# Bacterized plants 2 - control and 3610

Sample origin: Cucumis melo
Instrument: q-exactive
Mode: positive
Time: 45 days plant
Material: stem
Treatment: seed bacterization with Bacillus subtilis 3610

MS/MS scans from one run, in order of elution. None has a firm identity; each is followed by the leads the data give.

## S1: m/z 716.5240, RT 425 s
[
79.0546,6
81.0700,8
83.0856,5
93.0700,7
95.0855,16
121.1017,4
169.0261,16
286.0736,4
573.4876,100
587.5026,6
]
Ion C39H75NO8P+, likely [M+NH4]+ of C39H71O8P; structure open. Estimated probability 0.97.
Ranked candidates for C39H71O8P [M+NH4]+: CCC=CCC=CCC=CCCCCCCCC(=O)OC(COC(=O)CCCCCCCCCCCCCCC)COP(=O)(O)OCC 30%; CCC=CCC=CCC=CCCCCCCCCCC(=O)OC(COC(=O)CCCCCCCCCCCCC)COP(=O)(O)OCC 5%; CCC=CCC=CCC=CCCCCCCCC(=O)OCC(COP(=O)(O)OCC)OC(=O)CCCCCCCCCCCCCCC (in silico) 4%; other 61%
Peak assignments: m/z 79.0546 C6H7+; m/z 81.0700 C6H9+; m/z 83.0856 C6H11+; m/z 93.0700 C7H9+; m/z 95.0855 C7H11+; m/z 121.1017 C9H13+; m/z 169.0261 C4H10O5P+; m/z 573.4876 C37H65O4+ loss of C2H10NO4P; m/z 587.5026 C38H67O4+ loss of CH8NO4P

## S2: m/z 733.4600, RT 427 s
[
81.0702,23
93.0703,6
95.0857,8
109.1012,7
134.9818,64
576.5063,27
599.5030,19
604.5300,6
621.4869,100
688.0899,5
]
By mass alone: 109.1012 C8H13+, 95.0857 C7H11+, 93.0703 C7H9+, 81.0702 C6H9+.

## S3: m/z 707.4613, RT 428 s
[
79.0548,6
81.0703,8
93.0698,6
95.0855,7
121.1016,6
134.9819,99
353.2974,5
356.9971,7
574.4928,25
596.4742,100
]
Best ion formula, uncertain: C38H69NaO8P+. Estimated probability 0.84.
Peak assignments: m/z 79.0548 C6H7+; m/z 81.0703 C6H9+; m/z 93.0698 C7H9+; m/z 95.0855 C7H11+; m/z 121.1016 C9H13+; m/z 134.9819 CH5NaO4P+

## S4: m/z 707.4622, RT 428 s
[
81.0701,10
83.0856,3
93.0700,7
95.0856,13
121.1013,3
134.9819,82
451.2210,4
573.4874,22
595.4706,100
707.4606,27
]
Ion C38H69NaO8P+, likely [M+Na]+ of C38H69O8P; structure open. Likely class: Glycerophospholipids. Estimated probability 0.94.
Ranked candidates for C38H69O8P [M+Na]+: CCC=CCC=CCC=CCCCCCCCC(=O)OC(COC(=O)CCCCCCCCCCCCCCC)COP(=O)(O)OC 30%; CCC=CCC=CCC=CCCCCCCCC(=O)OCC(COP(=O)(O)OC)OC(=O)CCCCCCCCCCCCCCC (in silico) 4%; CCCCC=CCC=CCCCCCCCC(=O)OC(COC(=O)CCCCCCCC=CCCCCCCC)COP(=O)(O)OC 3%; other 63%
Peak assignments: m/z 81.0701 C6H9+; m/z 93.0700 C7H9+; m/z 95.0856 C7H11+; m/z 134.9819 CH5NaO4P+; m/z 451.2210 C22H37NaO6P+; m/z 707.4606 precursor

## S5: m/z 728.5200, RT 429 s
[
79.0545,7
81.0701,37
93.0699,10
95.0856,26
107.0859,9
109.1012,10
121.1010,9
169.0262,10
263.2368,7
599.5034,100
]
Likely CCCCCC=CCC=CCCCCCCCC(=O)OCC(COP(=O)(O)OC)OC(=O)CCCCCCCC=CCC=CCCCCC or a close isomer (C40H71O8P, [M+NH4]+). Estimated probability 0.74.
Ranked candidates for C40H71O8P [M+NH4]+: CCCCCC=CCC=CCCCCCCCC(=O)OCC(COP(=O)(O)OC)OC(=O)CCCCCCCC=CCC=CCCCCC 74%; CCC=CCC=CCC=CCCCCCCCCCC(=O)OC(COC(=O)CCCCCCCC=CCCCCCC)COP(=O)(O)OC 3%; other 23%
Peak assignments: m/z 79.0545 C6H7+; m/z 81.0701 C6H9+; m/z 93.0699 C7H9+; m/z 95.0856 C7H11+; m/z 107.0859 C8H11+; m/z 109.1012 C8H13+; m/z 121.1010 C9H13+; m/z 169.0262 C4H10O5P+; m/z 263.2368 C18H31O+; m/z 599.5034 C39H67O4+ loss of CH8NO4P

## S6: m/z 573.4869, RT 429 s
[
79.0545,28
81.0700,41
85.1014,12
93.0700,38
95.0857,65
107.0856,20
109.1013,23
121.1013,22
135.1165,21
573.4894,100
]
By mass alone: 135.1165 C10H15+, 121.1013 C9H13+, 109.1013 C8H13+, 107.0856 C8H11+, 95.0857 C7H11+, 93.0700 C7H9+, 85.1014 C6H13+, 81.0700 C6H9+, 79.0545 C6H7+. Ranked ion formulas (unconfirmed): C37H65O4+ 0.49.

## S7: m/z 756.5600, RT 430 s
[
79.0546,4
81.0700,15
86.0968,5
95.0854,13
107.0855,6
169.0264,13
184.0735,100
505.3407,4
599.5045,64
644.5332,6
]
By mass alone: 107.0855 C8H11+, 95.0854 C7H11+, 86.0968 C5H12N+, 81.0700 C6H9+. Ranked ion formulas (unconfirmed): C40H79NNaO10+ 0.34.

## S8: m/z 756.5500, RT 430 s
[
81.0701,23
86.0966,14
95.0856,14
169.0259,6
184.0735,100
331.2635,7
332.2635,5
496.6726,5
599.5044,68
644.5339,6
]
By mass alone: 95.0856 C7H11+, 86.0966 C5H12N+, 81.0701 C6H9+.
